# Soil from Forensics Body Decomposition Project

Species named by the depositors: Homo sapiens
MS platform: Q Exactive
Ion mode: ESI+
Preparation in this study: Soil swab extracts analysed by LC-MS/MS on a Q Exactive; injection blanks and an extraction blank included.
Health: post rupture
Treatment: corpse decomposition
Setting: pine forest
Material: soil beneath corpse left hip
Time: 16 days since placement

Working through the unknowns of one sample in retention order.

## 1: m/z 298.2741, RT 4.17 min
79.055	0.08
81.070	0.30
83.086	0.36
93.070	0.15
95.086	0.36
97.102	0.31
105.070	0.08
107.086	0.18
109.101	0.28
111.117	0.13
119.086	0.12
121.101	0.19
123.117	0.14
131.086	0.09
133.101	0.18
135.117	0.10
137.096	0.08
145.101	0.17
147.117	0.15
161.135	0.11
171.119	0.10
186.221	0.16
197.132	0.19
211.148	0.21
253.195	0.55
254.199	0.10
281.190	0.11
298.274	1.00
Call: Ion formula C18H36NO2+; adduct and structure open.
Peak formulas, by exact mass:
  79.055 C6H7+
  81.070 C6H9+
  83.086 C6H11+
  93.070 C7H9+
  95.086 C7H11+
  97.102 C7H13+
  105.070 C8H9+
  107.086 C8H11+
  109.101 C8H13+
  111.117 C8H15+
  119.086 C9H11+
  123.117 C9H15+
  131.086 C10H11+
  137.096 C9H13O+
  145.101 C11H13+
  147.117 C11H15+
  186.221 C12H28N+
  298.274 C18H36NO2+ precursor

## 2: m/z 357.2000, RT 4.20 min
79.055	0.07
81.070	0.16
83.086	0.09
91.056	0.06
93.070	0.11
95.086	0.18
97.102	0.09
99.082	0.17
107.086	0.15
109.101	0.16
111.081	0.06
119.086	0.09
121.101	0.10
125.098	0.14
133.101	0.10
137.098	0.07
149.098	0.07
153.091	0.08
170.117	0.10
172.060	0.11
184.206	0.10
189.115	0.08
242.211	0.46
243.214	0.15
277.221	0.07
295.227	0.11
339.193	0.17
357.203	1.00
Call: Low-mass fragments fit 170.117 C9H16NO2+, 119.086 C9H11+, 111.081 C7H11O+, 109.101 C8H13+, 107.086 C8H11+, 97.102 C7H13+, 95.086 C7H11+, 93.070 C7H9+, 83.086 C6H11+, 81.070 C6H9+, 79.055 C6H7+. No formula scored well. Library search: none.

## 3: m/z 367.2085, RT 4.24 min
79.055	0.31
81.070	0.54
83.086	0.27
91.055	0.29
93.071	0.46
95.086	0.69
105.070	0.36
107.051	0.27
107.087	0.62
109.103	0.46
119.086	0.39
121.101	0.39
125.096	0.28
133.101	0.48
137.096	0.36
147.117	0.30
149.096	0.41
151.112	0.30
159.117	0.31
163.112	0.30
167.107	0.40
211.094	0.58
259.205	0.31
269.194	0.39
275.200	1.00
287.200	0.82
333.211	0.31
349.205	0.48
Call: Low-mass fragments fit 163.112 C11H15O+, 159.117 C12H15+, 151.112 C10H15O+, 149.096 C10H13O+, 147.117 C11H15+, 137.096 C9H13O+, 125.096 C8H13O+, 119.086 C9H11+, 105.070 C8H9+, 95.086 C7H11+, 91.055 C7H7+, 83.086 C6H11+, 81.070 C6H9+, 79.055 C6H7+. No formula scored well. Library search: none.

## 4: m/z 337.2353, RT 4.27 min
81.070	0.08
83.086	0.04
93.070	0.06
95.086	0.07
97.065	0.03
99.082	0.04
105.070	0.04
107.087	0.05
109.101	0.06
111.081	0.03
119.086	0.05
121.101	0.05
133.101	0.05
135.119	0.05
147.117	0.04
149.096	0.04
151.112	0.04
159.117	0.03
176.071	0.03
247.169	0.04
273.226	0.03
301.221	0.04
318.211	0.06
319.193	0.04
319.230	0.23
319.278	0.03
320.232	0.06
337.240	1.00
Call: Low-mass fragments fit 151.112 C10H15O+, 147.117 C11H15+, 119.086 C9H11+, 111.081 C7H11O+, 109.101 C8H13+, 105.070 C8H9+, 97.065 C6H9O+, 95.086 C7H11+, 93.070 C7H9+, 83.086 C6H11+, 81.070 C6H9+. No formula scored well. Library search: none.

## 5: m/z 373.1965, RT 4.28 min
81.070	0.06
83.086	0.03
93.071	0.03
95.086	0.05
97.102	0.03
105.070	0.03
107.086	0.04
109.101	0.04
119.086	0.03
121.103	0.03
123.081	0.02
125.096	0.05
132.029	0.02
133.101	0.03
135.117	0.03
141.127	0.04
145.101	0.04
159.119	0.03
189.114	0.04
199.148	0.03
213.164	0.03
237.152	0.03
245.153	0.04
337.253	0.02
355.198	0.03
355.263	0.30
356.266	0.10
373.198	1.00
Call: Best ion formula, uncertain: C20H30NaO5+. A better scan would help confirm this.
Peak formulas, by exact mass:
  81.070 C6H9+
  83.086 C6H11+
  95.086 C7H11+
  97.102 C7H13+
  105.070 C8H9+
  107.086 C8H11+
  109.101 C8H13+
  119.086 C9H11+
  123.081 C8H11O+
  125.096 C8H13O+
  141.127 C9H17O+
  145.101 C11H13+
  199.148 C15H19+
  213.164 C16H21+
  245.153 C16H21O2+
  373.198 C20H30NaO5+ precursor

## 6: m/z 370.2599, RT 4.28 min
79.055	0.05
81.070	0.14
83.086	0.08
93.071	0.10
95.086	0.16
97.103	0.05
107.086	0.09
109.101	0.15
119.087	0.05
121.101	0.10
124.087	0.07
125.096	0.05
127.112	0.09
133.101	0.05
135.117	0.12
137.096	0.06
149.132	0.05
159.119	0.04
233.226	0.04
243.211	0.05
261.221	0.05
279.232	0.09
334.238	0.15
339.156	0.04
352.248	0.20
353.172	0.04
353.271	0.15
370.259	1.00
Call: Ranked ion formulas (unconfirmed): C20H36NO5+ (77% of fragment height). The first would be C20H35NO5 as [M+H]+. Assuming C20H36NO5+: fragment formulas: 352.248 C20H34NO4+, 334.238 C20H32NO3+, 279.232 C18H31O2+, 261.221 C18H29O+, 243.211 C18H27+, 233.226 C17H29+, 149.132 C11H17+, 137.096 C9H13O+, 127.112 C8H15O+, 125.096 C8H13O+, 109.101 C8H13+, 107.086 C8H11+, 95.086 C7H11+, 83.086 C6H11+, 81.070 C6H9+, 79.055 C6H7+. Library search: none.

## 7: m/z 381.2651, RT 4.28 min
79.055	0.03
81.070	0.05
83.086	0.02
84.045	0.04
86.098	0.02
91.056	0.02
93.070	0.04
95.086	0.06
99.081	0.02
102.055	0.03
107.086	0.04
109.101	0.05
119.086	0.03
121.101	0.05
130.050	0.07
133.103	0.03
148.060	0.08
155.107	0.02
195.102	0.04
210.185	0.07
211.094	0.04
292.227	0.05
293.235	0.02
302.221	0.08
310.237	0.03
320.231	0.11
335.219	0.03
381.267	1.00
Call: Low-mass fragments fit 155.107 C9H15O2+, 130.050 C5H8NO3+, 119.086 C9H11+, 109.101 C8H13+, 107.086 C8H11+, 102.055 C4H8NO2+, 99.081 C6H11O+, 95.086 C7H11+, 93.070 C7H9+, 84.045 C4H6NO+, 83.086 C6H11+, 81.070 C6H9+, 79.055 C6H7+. No formula scored well. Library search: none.

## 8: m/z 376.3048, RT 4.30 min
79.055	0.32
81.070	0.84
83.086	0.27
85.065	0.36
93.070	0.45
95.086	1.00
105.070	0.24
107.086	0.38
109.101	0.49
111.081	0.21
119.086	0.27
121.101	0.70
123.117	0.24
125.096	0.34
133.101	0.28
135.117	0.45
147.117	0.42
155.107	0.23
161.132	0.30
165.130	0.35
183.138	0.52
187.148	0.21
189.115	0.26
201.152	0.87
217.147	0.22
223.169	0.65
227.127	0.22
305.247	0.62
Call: Best ion formula, uncertain: C20H42NO5+.
Peak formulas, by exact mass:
  79.055 C6H7+
  81.070 C6H9+
  83.086 C6H11+
  85.065 C5H9O+
  93.070 C7H9+
  95.086 C7H11+
  105.070 C8H9+
  107.086 C8H11+
  109.101 C8H13+
  111.081 C7H11O+
  119.086 C9H11+
  123.117 C9H15+
  125.096 C8H13O+
  147.117 C11H15+
  155.107 C9H15O2+
  161.132 C12H17+
  183.138 C11H19O2+
  187.148 C14H19+
  201.152 C14H19N+•
  305.247 C20H33O2+ (H9NO3 lost)

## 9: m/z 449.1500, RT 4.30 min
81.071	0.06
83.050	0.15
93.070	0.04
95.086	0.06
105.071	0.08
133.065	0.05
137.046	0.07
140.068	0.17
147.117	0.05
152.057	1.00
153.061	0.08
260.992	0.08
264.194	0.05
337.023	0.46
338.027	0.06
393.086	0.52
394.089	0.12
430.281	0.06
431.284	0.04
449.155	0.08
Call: Best ion formula, uncertain: C19H31O8P2+. A better scan would help confirm this.

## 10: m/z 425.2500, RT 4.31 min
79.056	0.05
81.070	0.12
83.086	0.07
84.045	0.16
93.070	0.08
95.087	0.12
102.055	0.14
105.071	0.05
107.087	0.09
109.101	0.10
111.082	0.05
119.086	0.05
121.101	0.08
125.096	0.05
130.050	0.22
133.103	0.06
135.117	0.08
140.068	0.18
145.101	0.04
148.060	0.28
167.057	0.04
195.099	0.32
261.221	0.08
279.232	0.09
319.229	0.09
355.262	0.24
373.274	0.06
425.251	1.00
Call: Low-mass fragments fit 145.101 C11H13+, 130.050 C5H8NO3+, 125.096 C8H13O+, 119.086 C9H11+, 109.101 C8H13+, 102.055 C4H8NO2+, 93.070 C7H9+, 84.045 C4H6NO+, 83.086 C6H11+, 81.070 C6H9+. No formula scored well. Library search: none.

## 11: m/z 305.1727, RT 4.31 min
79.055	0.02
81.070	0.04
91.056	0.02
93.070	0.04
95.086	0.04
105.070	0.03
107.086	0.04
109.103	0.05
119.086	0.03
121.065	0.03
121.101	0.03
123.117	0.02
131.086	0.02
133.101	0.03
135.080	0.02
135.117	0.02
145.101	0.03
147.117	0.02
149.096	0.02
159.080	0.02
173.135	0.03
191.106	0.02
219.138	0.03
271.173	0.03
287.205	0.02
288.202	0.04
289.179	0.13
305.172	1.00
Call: Best ion formula, uncertain: C16H26NaO4+. Another ion of the same compound would help confirm this.
Peak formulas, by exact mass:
  79.055 C6H7+
  81.070 C6H9+
  93.070 C7H9+
  95.086 C7H11+
  105.070 C8H9+
  107.086 C8H11+
  119.086 C9H11+
  121.065 C8H9O+
  123.117 C9H15+
  131.086 C10H11+
  135.080 C9H11O+
  145.101 C11H13+
  147.117 C11H15+
  149.096 C10H13O+
  159.080 C11H11O+
  191.106 C12H15O2+
  219.138 C14H19O2+ (C2H7NaO2 lost)
  305.172 C16H26NaO4+ precursor

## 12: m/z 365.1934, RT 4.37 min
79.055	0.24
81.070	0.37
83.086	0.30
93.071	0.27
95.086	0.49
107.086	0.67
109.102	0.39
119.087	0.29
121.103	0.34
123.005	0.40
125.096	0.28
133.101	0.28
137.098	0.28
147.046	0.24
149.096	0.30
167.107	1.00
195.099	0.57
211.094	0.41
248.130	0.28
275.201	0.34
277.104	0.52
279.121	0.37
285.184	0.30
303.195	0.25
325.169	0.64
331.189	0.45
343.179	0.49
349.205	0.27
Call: Low-mass fragments fit 149.096 C10H13O+, 125.096 C8H13O+, 109.102 C8H13+, 107.086 C8H11+, 95.086 C7H11+, 83.086 C6H11+, 81.070 C6H9+, 79.055 C6H7+. No formula scored well. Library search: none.

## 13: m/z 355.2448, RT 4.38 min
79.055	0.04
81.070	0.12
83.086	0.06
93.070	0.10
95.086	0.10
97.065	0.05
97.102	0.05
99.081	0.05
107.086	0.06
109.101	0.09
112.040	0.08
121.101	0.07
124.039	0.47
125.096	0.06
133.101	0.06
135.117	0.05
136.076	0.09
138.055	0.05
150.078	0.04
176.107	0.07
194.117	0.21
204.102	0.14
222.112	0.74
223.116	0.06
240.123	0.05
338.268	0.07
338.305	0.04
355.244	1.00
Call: Ion formula C18H36NaO5+; adduct and structure open. Another ion of the same compound would help confirm this. Some main peaks are unassigned, so the spectrum may be mixed.

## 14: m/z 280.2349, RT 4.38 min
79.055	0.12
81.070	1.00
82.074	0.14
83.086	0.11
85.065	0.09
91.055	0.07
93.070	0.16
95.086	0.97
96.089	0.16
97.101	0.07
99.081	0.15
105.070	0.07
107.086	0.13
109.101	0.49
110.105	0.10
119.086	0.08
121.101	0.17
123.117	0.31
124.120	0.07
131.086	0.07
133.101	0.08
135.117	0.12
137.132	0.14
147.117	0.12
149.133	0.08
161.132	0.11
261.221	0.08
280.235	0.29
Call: Best ion formula, uncertain: C18H31O2+. The selected precursor is its M+1 isotope peak.

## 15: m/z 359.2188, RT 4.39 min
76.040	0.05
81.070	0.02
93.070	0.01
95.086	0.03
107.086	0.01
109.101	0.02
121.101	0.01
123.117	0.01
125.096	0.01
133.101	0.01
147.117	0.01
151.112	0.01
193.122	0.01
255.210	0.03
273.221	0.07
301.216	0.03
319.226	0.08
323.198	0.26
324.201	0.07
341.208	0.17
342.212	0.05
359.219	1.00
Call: Best ion formula, uncertain: C20H32NaO4+.
Chance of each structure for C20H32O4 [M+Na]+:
  0.30 Prostaglandin A1, CCCCCC(O)C=CC1C=CC(=O)C1CCCCCCC(=O)O
  0.70 something else
Peak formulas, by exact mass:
  81.070 C6H9+
  93.070 C7H9+
  95.086 C7H11+
  107.086 C8H11+
  109.101 C8H13+
  123.117 C9H15+
  125.096 C8H13O+
  147.117 C11H15+
  151.112 C10H15O+
  193.122 C12H17O2+
  255.210 C19H27+
  273.221 C19H29O+ (CH3NaO3 lost)
  301.216 C20H29O2+ (H3NaO2 lost)
  319.226 C20H31O3+ (HNaO lost)
  341.208 C20H30NaO3+ (H2O lost)
  359.219 C20H32NaO4+ precursor

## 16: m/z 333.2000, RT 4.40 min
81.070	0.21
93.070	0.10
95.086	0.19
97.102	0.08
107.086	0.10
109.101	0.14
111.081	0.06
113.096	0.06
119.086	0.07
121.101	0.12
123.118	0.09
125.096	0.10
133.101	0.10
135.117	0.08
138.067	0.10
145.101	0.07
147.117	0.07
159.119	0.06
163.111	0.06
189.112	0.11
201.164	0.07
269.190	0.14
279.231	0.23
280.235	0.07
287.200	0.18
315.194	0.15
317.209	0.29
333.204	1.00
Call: Low-mass fragments fit 147.117 C11H15+, 145.101 C11H13+, 125.096 C8H13O+, 119.086 C9H11+, 113.096 C7H13O+, 111.081 C7H11O+, 109.101 C8H13+, 107.086 C8H11+, 97.102 C7H13+, 95.086 C7H11+, 93.070 C7H9+, 81.070 C6H9+. No formula scored well. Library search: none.

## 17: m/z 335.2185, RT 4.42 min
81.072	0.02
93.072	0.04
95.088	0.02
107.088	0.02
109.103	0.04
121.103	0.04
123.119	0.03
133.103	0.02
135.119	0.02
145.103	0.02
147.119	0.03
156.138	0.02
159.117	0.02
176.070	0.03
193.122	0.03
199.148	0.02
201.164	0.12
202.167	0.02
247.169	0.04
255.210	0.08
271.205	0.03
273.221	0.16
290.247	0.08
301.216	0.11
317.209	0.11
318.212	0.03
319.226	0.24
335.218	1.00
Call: Best ion formula, uncertain: C18H32NaO4+. A better scan would help confirm this.

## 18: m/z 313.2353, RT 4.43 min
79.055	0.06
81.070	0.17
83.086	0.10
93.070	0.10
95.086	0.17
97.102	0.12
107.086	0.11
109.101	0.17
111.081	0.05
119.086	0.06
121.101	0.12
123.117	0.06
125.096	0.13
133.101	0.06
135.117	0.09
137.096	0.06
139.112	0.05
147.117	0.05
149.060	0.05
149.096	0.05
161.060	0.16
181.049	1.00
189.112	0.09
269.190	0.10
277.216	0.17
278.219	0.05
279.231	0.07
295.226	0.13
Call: Mass differences fit H2O to 295.226, 2 H2O to 277.216. Low-mass fragments fit 137.096 C9H13O+, 109.101 C8H13+, 107.086 C8H11+, 97.102 C7H13+, 95.086 C7H11+, 93.070 C7H9+, 83.086 C6H11+, 81.070 C6H9+, 79.055 C6H7+. No formula scored well. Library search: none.

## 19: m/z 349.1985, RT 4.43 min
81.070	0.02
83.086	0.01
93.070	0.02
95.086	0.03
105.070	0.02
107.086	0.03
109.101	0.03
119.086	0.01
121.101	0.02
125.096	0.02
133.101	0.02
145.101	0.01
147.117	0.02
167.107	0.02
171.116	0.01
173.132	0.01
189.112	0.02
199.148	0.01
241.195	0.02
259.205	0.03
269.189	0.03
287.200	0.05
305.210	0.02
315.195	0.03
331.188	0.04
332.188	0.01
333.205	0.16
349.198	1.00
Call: Likely formula C18H30O5 ([M+Na]+, ion C18H30NaO5+).
